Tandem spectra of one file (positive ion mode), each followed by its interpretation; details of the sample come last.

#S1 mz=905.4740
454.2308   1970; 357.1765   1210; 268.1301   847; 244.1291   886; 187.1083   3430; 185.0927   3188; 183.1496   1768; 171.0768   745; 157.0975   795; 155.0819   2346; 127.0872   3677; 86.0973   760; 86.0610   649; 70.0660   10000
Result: Low-mass fragments fit 171.0768 C7H11N2O3+, 157.0975 C7H13N2O2+, 155.0819 C7H11N2O2+, 127.0872 C6H11N2O+, 86.0973 C5H12N+, 86.0610 C4H8NO+. Retention 245 s.

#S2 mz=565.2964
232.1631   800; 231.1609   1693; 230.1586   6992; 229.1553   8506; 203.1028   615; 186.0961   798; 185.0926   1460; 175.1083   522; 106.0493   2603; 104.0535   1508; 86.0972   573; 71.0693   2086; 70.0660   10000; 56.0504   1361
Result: Tentative composition C24H42N6NaO8+. This ion alone may not settle the call. Confidence 0.64. Retention 253 s.
Peak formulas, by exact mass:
m/z 56.0504 C3H6N+
m/z 70.0660 C4H8N+
m/z 86.0972 C5H12N+
m/z 175.1083 C7H15N2O3+
m/z 185.0926 C8H13N2O3+
m/z 229.1553 C11H21N2O3+

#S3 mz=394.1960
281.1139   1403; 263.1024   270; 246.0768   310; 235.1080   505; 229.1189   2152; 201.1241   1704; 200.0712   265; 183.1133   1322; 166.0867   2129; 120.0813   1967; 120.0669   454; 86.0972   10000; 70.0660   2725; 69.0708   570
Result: Ranked ion formulas (unconfirmed): C17H29N3NaO6+ (score 0.14, explains 97%). Low-mass fragments fit 120.0813 C8H10N+, 86.0972 C5H12N+, 70.0660 C4H8N+, 69.0708 C5H9+. Retention 260 s.

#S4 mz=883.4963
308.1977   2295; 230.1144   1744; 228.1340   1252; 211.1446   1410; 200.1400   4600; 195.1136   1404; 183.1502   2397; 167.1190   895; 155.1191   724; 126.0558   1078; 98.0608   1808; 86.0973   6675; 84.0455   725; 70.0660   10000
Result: Tentative composition C39H67N10O13+. Confidence 0.72. Retention 262 s.
Peak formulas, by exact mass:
m/z 70.0660 C4H8N+
m/z 84.0455 C4H6NO+
m/z 86.0973 C5H12N+
m/z 98.0608 C5H8NO+
m/z 126.0558 C6H8NO2+
m/z 155.1191 C8H15N2O+
m/z 167.1190 C9H15N2O+
m/z 183.1502 C10H19N2O+
m/z 195.1136 C10H15N2O2+
m/z 200.1400 C9H18N3O2+
m/z 211.1446 C11H19N2O2+
m/z 228.1340 C8H16N6O2+•
m/z 230.1144 C9H16N3O4+
m/z 308.1977 C16H26N3O3+

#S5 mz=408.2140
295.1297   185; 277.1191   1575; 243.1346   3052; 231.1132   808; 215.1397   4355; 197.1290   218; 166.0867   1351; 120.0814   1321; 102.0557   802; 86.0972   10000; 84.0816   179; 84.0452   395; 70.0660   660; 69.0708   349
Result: [M+H]+ of C20H29N3O6; a weak lead is Ile-Glu-Phe, CCC(C)C(N)C(=O)NC(CCC(=O)O)C(=O)NC(Cc1ccccc1)C(=O)O or something close to it. Confidence 0.53. Retention 265 s.
Ranked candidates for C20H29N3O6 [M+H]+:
Ile-Glu-Phe, CCC(C)C(N)C(=O)NC(CCC(=O)O)C(=O)NC(Cc1ccccc1)C(=O)O, p=34%
Leu-Glu-Phe, CC(C)CC(N)C(=O)NC(CCC(=O)O)C(=O)NC(Cc1ccccc1)C(=O)O, p=9%
Glu-Ile-Phe, CCC(C)C(NC(=O)C(N)CCC(=O)O)C(=O)NC(Cc1ccccc1)C(=O)O, p=4%
none of these, p=53%
Peak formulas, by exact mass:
m/z 70.0660 C4H8N+
m/z 86.0972 C5H12N+
m/z 102.0557 C4H8NO2+
m/z 120.0814 C8H10N+
m/z 166.0867 C9H12NO2+
m/z 215.1397 C10H19N2O3+
m/z 231.1132 C13H15N2O2+
m/z 243.1346 C11H19N2O4+
m/z 277.1191 C14H17N2O4+

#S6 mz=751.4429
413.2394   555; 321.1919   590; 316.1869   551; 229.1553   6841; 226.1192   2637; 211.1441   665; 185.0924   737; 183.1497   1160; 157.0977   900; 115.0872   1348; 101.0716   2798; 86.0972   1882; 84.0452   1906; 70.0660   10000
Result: Low-mass fragments fit 157.0977 C7H13N2O2+, 115.0872 C5H11N2O+, 101.0716 C4H9N2O+, 86.0972 C5H12N+, 84.0452 C4H6NO+, 70.0660 C4H8N+. Retention 276 s.

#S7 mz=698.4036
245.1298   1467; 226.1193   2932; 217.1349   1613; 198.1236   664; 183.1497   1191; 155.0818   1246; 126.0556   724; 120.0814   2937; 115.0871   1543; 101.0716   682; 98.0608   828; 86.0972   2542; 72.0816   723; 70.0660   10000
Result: Ranked ion formulas (unconfirmed): C38H56N3O9+ (score 0.19, explains 96%). Low-mass fragments fit 155.0818 C7H11N2O2+, 126.0556 C6H8NO2+, 120.0814 C8H10N+, 115.0871 C5H11N2O+, 101.0716 C4H9N2O+, 98.0608 C5H8NO+, 86.0972 C5H12N+, 72.0816 C4H10N+, 70.0660 C4H8N+. Retention 311 s.

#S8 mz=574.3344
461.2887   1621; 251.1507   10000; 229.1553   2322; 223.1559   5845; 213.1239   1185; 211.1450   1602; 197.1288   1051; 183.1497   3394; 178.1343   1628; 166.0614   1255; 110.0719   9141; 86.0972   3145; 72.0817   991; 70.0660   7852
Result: Low-mass fragments fit 110.0719 C5H8N3+, 86.0972 C5H12N+, 72.0817 C4H10N+, 70.0660 C4H8N+. Retention 319 s.

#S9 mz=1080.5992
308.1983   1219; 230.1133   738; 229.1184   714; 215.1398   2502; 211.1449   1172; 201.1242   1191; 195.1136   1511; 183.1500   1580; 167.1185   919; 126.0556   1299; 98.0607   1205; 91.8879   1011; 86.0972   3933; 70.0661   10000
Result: Low-mass fragments fit 167.1185 C9H15N2O+, 126.0556 C6H8NO2+, 98.0607 C5H8NO+, 86.0972 C5H12N+. Retention 341 s.

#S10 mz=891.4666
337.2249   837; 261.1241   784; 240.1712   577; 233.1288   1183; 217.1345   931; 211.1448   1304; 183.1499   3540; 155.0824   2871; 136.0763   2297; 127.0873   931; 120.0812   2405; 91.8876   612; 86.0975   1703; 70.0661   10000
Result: Likely formula C45H62N8O11 ([M+H]+, ion C45H63N8O11+). Class: Carboxylic acids and derivatives. Confidence 0.82. Retention 347 s.
Ranked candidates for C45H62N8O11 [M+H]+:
CCC(C)C(NC(=O)C1CCCN1C(=O)CNC(=O)C1CCCN1C(=O)C(Cc1ccccc1)NC(=O)C1CCCN1C(=O)C(N)Cc1ccc(O)cc1)C(=O)NC(C(=O)O)C(C)O (in silico), p=13%
none of these, p=87%
Peak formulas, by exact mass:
m/z 70.0661 C4H8N+
m/z 86.0975 C5H12N+
m/z 120.0812 C8H10N+
m/z 127.0873 C6H11N2O+
m/z 136.0763 C8H10NO+
m/z 155.0824 C7H11N2O2+
m/z 183.1499 C10H19N2O+
m/z 211.1448 C11H19N2O2+
m/z 217.1345 C13H17N2O+
m/z 233.1288 C13H17N2O2+
m/z 240.1712 C12H22N3O2+
m/z 261.1241 C14H17N2O3+
m/z 337.2249 C17H29N4O3+

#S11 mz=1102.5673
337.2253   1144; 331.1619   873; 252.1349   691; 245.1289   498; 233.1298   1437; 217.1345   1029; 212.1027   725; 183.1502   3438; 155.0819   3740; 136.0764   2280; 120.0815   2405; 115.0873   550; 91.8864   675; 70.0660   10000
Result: Low-mass fragments fit 155.0819 C7H11N2O2+, 136.0764 C8H10NO+, 120.0815 C8H10N+, 115.0873 C5H11N2O+, 70.0660 C4H8N+. Retention 349 s.

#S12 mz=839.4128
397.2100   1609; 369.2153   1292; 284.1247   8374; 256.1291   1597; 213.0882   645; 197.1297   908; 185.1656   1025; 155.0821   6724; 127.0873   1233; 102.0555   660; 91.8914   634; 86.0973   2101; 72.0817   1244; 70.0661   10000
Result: Low-mass fragments fit 155.0821 C7H11N2O2+, 127.0873 C6H11N2O+, 102.0555 C4H8NO2+, 86.0973 C5H12N+. Retention 351 s.

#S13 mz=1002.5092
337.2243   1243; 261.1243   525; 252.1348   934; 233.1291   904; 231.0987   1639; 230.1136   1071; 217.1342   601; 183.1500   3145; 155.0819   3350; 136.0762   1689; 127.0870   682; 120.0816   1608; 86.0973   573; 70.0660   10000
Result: Low-mass fragments fit 155.0819 C7H11N2O2+, 136.0762 C8H10NO+, 127.0870 C6H11N2O+, 120.0816 C8H10N+, 86.0973 C5H12N+, 70.0660 C4H8N+. Retention 356 s.

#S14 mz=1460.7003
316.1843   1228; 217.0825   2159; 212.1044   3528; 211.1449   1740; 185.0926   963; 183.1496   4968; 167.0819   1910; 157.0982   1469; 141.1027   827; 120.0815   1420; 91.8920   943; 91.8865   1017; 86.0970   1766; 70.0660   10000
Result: Low-mass fragments fit 167.0819 C8H11N2O2+, 157.0982 C7H13N2O2+, 141.1027 C7H13N2O+, 120.0815 C8H10N+, 86.0970 C5H12N+, 70.0660 C4H8N+. Retention 357 s.

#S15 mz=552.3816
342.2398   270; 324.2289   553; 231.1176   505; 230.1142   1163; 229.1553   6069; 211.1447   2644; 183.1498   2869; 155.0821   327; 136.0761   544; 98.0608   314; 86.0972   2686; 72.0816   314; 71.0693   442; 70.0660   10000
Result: Ranked ion formulas (unconfirmed): C33H50N3O4+ (score 0.40, explains 94%). Low-mass fragments fit 136.0761 C8H10NO+, 86.0972 C5H12N+, 70.0660 C4H8N+. Retention 361 s.

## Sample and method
Sample origin: Bifidobacterium longum
Acquired on: Q Exactive
Preparation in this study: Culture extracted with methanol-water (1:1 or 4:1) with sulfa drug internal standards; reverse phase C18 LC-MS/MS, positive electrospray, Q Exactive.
Extract: methanol-water 1:1
Strain: ATCC 15697
Treatment: no chemical mixture (control)
Method: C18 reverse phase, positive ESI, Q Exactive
Time: 24 h
Dataset: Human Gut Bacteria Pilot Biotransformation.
Keywords: biotransformation, hamburger
